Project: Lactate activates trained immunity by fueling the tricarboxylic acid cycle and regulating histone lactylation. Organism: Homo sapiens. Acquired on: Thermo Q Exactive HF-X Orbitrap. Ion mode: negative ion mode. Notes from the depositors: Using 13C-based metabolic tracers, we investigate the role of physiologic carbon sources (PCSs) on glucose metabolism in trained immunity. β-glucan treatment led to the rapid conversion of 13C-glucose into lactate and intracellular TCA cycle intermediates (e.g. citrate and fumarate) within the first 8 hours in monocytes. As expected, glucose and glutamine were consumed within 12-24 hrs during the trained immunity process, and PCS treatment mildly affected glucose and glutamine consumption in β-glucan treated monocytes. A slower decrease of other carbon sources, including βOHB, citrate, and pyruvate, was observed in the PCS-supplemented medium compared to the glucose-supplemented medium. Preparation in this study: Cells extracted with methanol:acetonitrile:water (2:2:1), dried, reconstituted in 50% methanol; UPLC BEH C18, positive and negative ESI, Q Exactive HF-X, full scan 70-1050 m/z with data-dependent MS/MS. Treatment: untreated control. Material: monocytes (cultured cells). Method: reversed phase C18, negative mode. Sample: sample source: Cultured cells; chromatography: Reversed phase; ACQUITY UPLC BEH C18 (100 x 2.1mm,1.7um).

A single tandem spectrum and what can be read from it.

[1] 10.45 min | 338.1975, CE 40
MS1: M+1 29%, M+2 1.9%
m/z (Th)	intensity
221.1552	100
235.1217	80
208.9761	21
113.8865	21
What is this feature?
Ion formula probably C18H28NO5-. This scan alone may not settle the call.
Peak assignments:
- 221.1552 = C14H21O2-
- 235.1217 = C13H17NO3-•
